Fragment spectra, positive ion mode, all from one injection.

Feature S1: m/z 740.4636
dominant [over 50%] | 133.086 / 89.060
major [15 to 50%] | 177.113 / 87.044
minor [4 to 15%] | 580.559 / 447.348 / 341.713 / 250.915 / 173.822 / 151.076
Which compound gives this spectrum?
By mass alone: 133.086 C6H13O3+, 89.060 C4H9O2+, 87.044 C4H7O2+. tR 5.1 min.

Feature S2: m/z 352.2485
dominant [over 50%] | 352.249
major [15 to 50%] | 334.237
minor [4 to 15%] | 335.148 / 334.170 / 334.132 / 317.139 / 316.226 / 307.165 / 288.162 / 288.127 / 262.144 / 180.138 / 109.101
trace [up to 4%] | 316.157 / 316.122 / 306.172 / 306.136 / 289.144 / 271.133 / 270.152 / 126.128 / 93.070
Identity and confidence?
Likely calcium adduct ion: CaC17H39NO2Na+. tR 5.2 min.

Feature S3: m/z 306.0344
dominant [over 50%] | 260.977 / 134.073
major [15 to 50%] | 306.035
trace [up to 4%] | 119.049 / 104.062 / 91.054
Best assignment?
No confident match or formula. tR 5.2 min.

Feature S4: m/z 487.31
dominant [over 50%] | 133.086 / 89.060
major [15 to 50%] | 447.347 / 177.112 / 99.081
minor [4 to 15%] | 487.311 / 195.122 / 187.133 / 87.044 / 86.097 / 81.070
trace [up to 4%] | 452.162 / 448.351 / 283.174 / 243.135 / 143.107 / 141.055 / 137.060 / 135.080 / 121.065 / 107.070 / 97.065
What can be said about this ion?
By mass alone: 133.086 C6H13O3+, 99.081 C6H11O+, 89.060 C4H9O2+. tR 5.2 min.

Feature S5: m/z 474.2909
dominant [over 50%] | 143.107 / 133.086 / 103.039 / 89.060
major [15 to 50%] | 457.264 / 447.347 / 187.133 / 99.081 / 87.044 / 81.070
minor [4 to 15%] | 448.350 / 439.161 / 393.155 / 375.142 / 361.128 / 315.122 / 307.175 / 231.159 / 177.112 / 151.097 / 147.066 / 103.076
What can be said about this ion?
By mass alone: 133.086 C6H13O3+, 103.039 C4H7O3+, 89.060 C4H9O2+. tR 5.2 min.

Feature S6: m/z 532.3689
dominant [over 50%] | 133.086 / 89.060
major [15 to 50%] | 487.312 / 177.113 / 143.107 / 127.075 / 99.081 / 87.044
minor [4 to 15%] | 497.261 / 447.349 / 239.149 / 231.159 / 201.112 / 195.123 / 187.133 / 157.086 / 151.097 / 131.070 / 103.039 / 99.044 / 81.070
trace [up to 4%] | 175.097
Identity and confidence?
By mass alone: 133.086 C6H13O3+, 99.081 C6H11O+, 89.060 C4H9O2+. tR 5.2 min.

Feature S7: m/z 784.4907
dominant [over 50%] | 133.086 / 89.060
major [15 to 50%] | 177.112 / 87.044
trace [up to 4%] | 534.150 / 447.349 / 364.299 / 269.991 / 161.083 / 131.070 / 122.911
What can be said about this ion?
By mass alone: 133.086 C6H13O3+, 89.060 C4H9O2+, 87.044 C4H7O2+. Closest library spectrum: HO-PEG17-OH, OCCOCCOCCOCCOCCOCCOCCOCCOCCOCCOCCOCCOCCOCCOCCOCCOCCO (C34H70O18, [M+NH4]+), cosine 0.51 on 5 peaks; too weak to name it. tR 5.2 min.

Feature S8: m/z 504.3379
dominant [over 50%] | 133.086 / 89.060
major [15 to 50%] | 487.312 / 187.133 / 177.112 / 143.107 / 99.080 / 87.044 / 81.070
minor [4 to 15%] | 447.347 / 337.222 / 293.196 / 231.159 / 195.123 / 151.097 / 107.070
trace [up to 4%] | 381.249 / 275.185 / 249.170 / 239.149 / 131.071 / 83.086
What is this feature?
By mass alone: 143.107 C8H15O2+, 133.086 C6H13O3+, 89.060 C4H9O2+. tR 5.2 min.

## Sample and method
Source given for the study: environmental samples
MS platform: Q Exactive
Preparation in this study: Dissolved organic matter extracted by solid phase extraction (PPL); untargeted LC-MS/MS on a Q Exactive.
Extract: solid phase extraction PPL
Setting: coral reef incubation experiment
Material: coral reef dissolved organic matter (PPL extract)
Title: Coral reef DOM - REACTOME Hawaii 2017
Keywords: Coral, Incubation, Marine DOM
